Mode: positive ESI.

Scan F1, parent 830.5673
103.0750; 43 C5H11O2+
132.9601; 109
135.0970; 42
146.9600; 210
463.1681; 91
464.1860; 80
465.3040; 55
500.3340; 69
622.7070; 51
625.2200; 165
625.7020; 205
647.5520; 999 C41H76O3P+
648.8160; 51
743.4930; 468
743.8640; 68
756.1680; 125
771.5180; 584 C43H75NNaO7P+•
772.5020; 132 C43H74NaO8P+•
Which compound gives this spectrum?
Tentatively the lipid PC 38:5 (C46H82NO8P, [M+Na]+). (p = 0.53). RT = 9.8 min

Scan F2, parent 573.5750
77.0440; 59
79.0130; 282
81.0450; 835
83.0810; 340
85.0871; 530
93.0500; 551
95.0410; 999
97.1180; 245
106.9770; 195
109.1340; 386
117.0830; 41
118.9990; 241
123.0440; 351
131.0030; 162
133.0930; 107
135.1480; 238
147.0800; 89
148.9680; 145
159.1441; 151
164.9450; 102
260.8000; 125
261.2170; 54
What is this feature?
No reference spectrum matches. No confident formula. Low-mass fragments fit 123.0440 C7H7O2+, 81.0450 C4H5N2+. RT = 9.9 min

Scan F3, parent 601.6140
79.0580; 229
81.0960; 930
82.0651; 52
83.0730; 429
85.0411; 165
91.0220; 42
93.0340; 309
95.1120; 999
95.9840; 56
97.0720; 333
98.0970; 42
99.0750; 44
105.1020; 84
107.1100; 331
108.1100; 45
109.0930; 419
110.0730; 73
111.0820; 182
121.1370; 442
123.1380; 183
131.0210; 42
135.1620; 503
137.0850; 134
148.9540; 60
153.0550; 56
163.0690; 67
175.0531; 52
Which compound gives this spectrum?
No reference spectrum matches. No confident formula. Low-mass fragments fit 105.1020 C4H13N2O+, 82.0651 C5H8N+. RT = 9.9 min

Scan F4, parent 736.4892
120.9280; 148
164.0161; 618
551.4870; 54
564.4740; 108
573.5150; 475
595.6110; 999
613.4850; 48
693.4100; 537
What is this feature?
Ion formula probably C39H72NNaO8P+. Another ion of the same compound would help confirm this. RT = 10.0 min

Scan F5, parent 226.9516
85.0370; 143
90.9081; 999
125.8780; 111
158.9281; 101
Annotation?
Reads as inorganic or metal-containing ion. (p = 0.65). RT = 10.0 min

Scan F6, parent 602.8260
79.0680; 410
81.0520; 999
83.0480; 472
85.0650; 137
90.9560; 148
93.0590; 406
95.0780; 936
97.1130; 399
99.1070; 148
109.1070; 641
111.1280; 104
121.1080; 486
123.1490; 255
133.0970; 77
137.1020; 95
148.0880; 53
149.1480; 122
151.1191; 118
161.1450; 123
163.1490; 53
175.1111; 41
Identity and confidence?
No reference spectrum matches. No confident formula. Low-mass fragments fit 133.0970 C5H13N2O2+, 85.0650 C5H9O+. RT = 10.1 min

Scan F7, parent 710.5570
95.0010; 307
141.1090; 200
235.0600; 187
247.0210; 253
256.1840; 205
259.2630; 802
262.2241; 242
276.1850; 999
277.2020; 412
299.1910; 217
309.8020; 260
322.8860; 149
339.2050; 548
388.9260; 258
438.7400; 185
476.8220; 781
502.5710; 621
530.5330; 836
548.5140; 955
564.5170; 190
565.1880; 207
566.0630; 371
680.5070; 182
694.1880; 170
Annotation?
Ion formula probably C41H76NO8+. Another ion of the same compound would help confirm this. RT = 10.1 min

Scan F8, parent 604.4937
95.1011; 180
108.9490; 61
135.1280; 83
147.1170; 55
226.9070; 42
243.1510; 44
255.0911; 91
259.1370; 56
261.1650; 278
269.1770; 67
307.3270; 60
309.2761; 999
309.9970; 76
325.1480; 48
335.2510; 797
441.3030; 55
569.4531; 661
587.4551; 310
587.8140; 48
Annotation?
Ion formula probably C37H66NO5+. RT = 10.1 min

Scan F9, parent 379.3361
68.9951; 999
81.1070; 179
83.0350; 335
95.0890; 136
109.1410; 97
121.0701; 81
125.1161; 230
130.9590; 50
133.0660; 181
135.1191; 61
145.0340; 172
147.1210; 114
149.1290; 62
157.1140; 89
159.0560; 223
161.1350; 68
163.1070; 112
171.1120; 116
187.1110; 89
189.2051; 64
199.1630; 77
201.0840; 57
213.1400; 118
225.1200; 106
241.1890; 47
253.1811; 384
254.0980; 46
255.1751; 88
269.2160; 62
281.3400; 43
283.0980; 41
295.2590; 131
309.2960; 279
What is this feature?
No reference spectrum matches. No confident formula. Low-mass fragments fit 171.1120 C8H15N2O2+, 163.1070 C6H15N2O3+. RT = 10.1 min

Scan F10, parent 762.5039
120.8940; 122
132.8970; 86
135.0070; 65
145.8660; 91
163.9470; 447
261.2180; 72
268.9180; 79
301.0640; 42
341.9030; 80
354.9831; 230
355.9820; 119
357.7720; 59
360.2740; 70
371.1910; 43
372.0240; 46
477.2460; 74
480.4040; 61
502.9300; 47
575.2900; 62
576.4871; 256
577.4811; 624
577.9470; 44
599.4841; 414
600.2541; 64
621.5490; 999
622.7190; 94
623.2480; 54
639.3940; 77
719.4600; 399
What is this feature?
Ion formula probably C41H74NNaO8P+. RT = 10.2 min

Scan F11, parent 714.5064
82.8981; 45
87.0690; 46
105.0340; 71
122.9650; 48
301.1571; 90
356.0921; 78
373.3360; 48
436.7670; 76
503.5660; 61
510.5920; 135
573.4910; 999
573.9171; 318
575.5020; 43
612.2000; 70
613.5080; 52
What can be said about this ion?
Ion formula probably C39H73NO8P+. RT = 10.2 min

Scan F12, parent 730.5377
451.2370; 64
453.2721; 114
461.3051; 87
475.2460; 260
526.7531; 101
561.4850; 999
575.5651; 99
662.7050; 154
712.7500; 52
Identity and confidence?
Ion formula probably C40H77NO8P+. RT = 10.3 min

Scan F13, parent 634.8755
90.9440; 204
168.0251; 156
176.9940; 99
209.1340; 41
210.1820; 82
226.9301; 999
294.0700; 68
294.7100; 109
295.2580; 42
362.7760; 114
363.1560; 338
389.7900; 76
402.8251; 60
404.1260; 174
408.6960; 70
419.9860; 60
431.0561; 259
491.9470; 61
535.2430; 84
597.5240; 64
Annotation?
Reads as inorganic or metal-containing ion. This scan alone may not settle the call. (p = 0.78). RT = 10.3 min

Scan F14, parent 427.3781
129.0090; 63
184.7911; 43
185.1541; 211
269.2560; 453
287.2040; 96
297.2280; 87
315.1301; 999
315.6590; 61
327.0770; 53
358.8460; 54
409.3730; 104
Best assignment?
Ion formula probably C26H51O4+. Some main peaks are unassigned, so the spectrum may be mixed. RT = 10.4 min

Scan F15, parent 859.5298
203.0526; 58 C6H12NaO6+
265.0084; 42 C6H11NaO8P+
283.0188; 999 C6H13NaO9P+
577.5199; 203
What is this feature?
C43H81NaO13P+; most likely C43H81O13P as [M+Na]+. No structure assigned. Likely class: Glycerophospholipids. (p = 0.88). RT = 10.4 min

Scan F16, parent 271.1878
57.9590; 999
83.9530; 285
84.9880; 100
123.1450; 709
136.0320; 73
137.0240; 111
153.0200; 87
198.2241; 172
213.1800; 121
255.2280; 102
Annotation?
Ion formula C13H28NaO4+; adduct and structure open. Another ion of the same compound would help confirm this. Some main peaks are unassigned, so the spectrum may be mixed. RT = 10.5 min

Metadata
Sample origin: Komagataella phaffii
Instrument: Orbitrap ID-X
Preparation in this study: Reverse phase Acquity HSS T3 column (2.1x150 mm, 1.8 um), ACN/water and IPA/ACN with ammonium formate and formic acid, 23 min gradient; Orbitrap ID-X, positive mode, MSn with ion trap MS3.
Study design: Lipidomics of the yeast Komagataella phaffii by reverse-phase LC-MS/MS and MSn on an Orbitrap ID-X. The data set serves lipid annotation using MS3 fragmentation; no experimental groups are compared.
Material: yeast cells
Method: reverse phase, positive mode, MSn (MS3) on Orbitrap ID-X
Title: Komagataella phaffii lipids RP IDX
